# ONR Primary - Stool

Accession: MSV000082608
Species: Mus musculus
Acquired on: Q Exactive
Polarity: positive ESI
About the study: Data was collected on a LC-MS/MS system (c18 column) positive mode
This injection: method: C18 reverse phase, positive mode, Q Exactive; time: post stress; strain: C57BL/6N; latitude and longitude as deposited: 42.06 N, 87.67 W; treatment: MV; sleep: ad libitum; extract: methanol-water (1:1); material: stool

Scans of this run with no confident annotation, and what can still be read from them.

Scan(spectrum=1, charge="1+", rtSeconds=91, parentMz=137.0960, mz=[53.0390, 56.9289, 56.9652, 67.0545, 69.0340, 78.9495, 79.0543, 81.0699, 91.0541, 93.0695, 94.0651, 95.0492, 95.0852, 96.0441, 109.0283, 109.0649, 109.1010, 114.9706, 116.9264, 119.0484, 124.0392, 137.0961], rel=[6, 6, 9, 36, 10, 5, 16, 38, 34, 14, 7, 9, 8, 29, 6, 29, 11, 68, 7, 10, 8, 100], ion=["C4H5+", "", "", "C5H7+", "C4H5O+", "", "C6H7+", "C6H9+", "C7H7+", "C7H9+", "", "C6H7O+", "C7H11+", "", "", "C7H9O+", "C8H13+", "", "", "", "", "precursor"])
Ion formula C9H13O+; adduct and structure open. Estimated probability 1.00.
Structure candidates for C9H12O [M+H]+, most likely first: 0.21 1-Phenyl-1-propanol, CCC(O)c1ccccc1 | 0.05 4-ethylbenzyl alcohol, CCc1ccc(CO)cc1 | 0.03 (2-ethylphenyl)methanol, CCc1ccccc1CO | 0.71 something else

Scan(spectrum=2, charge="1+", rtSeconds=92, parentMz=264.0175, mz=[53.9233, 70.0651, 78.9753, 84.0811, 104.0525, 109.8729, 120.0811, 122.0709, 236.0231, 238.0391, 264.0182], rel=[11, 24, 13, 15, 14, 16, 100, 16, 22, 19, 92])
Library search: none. Formula candidates: C8H10NO7S+ (59% of fragment height). Precursor loses CO to 236.0231. By mass alone: 70.0651 C4H8N+.

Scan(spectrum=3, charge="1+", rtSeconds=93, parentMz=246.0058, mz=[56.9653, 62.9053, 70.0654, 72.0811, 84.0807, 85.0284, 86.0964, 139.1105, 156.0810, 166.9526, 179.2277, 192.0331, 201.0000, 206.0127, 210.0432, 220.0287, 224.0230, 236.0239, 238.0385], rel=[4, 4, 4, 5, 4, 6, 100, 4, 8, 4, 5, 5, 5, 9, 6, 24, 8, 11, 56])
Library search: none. No formula scored well. By mass alone: 85.0284 C4H5O2+.

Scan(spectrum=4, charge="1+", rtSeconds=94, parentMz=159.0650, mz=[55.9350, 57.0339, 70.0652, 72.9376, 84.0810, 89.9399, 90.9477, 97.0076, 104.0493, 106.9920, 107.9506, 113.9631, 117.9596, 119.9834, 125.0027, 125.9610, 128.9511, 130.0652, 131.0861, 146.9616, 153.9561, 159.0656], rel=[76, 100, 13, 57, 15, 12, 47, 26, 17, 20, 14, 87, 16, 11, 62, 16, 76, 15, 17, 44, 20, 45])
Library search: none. No formula scored well. By mass alone: 104.0493 C7H6N+, 57.0339 C3H5O+.

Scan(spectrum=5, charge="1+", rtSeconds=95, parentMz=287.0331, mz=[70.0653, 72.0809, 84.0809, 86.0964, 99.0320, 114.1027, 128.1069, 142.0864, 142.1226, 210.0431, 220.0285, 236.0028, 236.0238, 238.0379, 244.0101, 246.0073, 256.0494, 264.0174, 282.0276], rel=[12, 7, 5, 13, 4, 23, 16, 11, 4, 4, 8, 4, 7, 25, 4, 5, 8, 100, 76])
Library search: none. No formula scored well. By mass alone: 86.0964 C5H12N+, 72.0809 C4H10N+, 70.0653 C4H8N+.

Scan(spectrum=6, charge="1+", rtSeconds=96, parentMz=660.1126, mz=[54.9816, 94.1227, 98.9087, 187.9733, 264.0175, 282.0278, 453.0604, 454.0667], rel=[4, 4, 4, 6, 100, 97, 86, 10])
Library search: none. Formula candidates: C20H32NNaO20P+ (85% of fragment height).

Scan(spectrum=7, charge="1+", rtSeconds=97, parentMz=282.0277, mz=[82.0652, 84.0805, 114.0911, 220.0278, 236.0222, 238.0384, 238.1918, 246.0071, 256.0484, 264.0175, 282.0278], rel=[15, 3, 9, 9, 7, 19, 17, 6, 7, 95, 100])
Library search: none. Formula candidates: C8H12NO8S+ (72% of fragment height). If right, neutral C8H11NO8S, [M+H]+. Under C8H12NO8S+: fragment formulas: 264.0175 C8H10NO7S+, 246.0071 C8H8NO6S+, 238.0384 C7H12NO6S+, 236.0222 C7H10NO6S+, 220.0278 C7H10NO5S+, 114.0911 C6H12NO+, 82.0652 C5H8N+. Precursor loses H2O to 264.0175, CO2 to 238.0384.

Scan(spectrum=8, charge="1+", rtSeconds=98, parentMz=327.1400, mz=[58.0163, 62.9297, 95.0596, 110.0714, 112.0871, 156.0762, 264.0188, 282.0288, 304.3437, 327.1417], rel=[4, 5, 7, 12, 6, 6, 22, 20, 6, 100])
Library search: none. No formula scored well. By mass alone: 156.0762 C6H10N3O2+, 110.0714 C5H8N3+, 95.0596 C5H7N2+.

Scan(spectrum=9, charge="1+", rtSeconds=98, parentMz=414.1869, mz=[70.0651, 84.0807, 91.8942, 95.0603, 110.0712, 156.0766, 373.7361], rel=[6, 5, 6, 7, 72, 100, 6], ion=["C4H8N+", "C5H10N+", "", "C5H7N2+", "C5H8N3+", "C6H10N3O2+", ""])
Tentative composition C18H28N3O8+. A better scan would help confirm this. Estimated probability 0.75.
Structure candidates for C18H27N3O8 [M+H]+, most likely first: 0.10 CC(C)OC(=O)CC(O)(CC(=O)NC(Cc1cnc[nH]1)C(=O)O)C(=O)OC(C)C (in silico) | 0.03 CC(C)OC(=O)CC(O)(CC(=O)OC(C)C)C(=O)NC(Cc1cnc[nH]1)C(=O)O (in silico) | 0.87 something else

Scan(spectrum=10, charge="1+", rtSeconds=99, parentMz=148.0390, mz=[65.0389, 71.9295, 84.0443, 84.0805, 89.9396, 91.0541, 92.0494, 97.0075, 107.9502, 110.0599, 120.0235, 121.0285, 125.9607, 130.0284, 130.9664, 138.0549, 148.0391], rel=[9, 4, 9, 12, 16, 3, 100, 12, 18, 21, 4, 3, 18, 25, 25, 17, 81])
Ion formula C8H6NO2+; adduct and structure open.

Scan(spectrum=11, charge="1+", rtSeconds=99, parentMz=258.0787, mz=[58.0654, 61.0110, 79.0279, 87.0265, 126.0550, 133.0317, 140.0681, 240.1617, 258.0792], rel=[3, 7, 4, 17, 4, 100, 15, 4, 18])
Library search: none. Formula candidates: C11H16NO4S+ (73% of fragment height). If right, neutral C11H15NO4S, [M+H]+. Under C11H16NO4S+: main product ions: 133.0317 C5H9O2S+, 126.0550 C6H8NO2+, 87.0265 C4H7S+, 61.0110 C2H5S+.

Scan(spectrum=12, charge="1+", rtSeconds=100, parentMz=194.1172, mz=[58.0655, 107.0486, 135.0439, 136.0475, 194.1173], rel=[19, 4, 62, 2, 100], ion=["C3H8N+", "C7H7O+", "C8H7O2+", "", "precursor"])
C11H16NO2+; most likely C11H16NO2 as [M]+. No structure assigned. Estimated probability 0.88.
Structure candidates for C11H16NO2 [M]+, most likely first: 0.50 (4-carboxyphenyl)methyl-trimethylazanium, C[N+](C)(C)Cc1ccc(C(=O)O)cc1 | 0.06 (3-carboxyphenyl)methyl-trimethylazanium, C[N+](C)(C)Cc1cccc(C(=O)O)c1 | 0.44 something else

Scan(spectrum=13, charge="1+", rtSeconds=100, parentMz=389.2262, mz=[55.0673, 84.0808, 128.0705, 130.0865, 140.0694, 142.0868, 147.1131, 154.9772, 186.0765, 389.2314], rel=[7, 100, 16, 31, 7, 11, 38, 8, 28, 15], ion=["", "C5H10N+", "C6H10NO2+", "C6H12NO2+", "", "C7H12NO2+", "C6H15N2O2+", "", "C8H12NO4+", "precursor"])
C18H33N2O7+; most likely C18H32N2O7 as [M+H]+. No structure assigned. A better scan would help confirm this. Estimated probability 0.73.

Scan(spectrum=14, charge="1+", rtSeconds=103, parentMz=171.1488, mz=[55.0546, 70.0655, 72.0446, 83.0855, 89.0709, 89.9401, 92.0494, 100.9147, 107.9505, 125.9611, 130.9662, 148.9769, 171.1489], rel=[4, 4, 95, 25, 93, 9, 5, 4, 9, 6, 27, 44, 100], ion=["", "C4H8N+", "C3H6NO+", "C6H11+", "C3H9N2O+", "", "C6H6N+", "", "", "", "", "", "precursor"])
[M+H]+ of C9H18N2O; best candidate, uncertain: 3-Cyclohexyl-1,1-dimethylurea, CN(C)C(=O)NC1CCCCC1. Estimated probability 0.59.
Structure candidates for C9H18N2O [M+H]+, most likely first: 0.59 3-Cyclohexyl-1,1-dimethylurea, CN(C)C(=O)NC1CCCCC1 | 0.41 something else

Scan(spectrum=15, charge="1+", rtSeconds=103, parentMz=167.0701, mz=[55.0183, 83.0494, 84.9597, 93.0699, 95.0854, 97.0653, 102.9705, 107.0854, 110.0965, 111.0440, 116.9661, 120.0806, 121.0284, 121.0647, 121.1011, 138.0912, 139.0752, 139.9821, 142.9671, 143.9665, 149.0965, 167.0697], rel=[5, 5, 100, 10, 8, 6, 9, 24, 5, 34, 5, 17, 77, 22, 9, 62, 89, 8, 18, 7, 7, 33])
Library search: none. No formula scored well. Precursor loses CO to 139.0752, CH2O2 to 121.0647, C2H6O to 121.0284, C2H2O3 to 93.0699. By mass alone: 121.0647 C8H9O+, 111.0440 C6H7O2+, 107.0854 C8H11+, 97.0653 C6H9O+, 95.0854 C7H11+, 93.0699 C7H9+, 83.0494 C5H7O+.
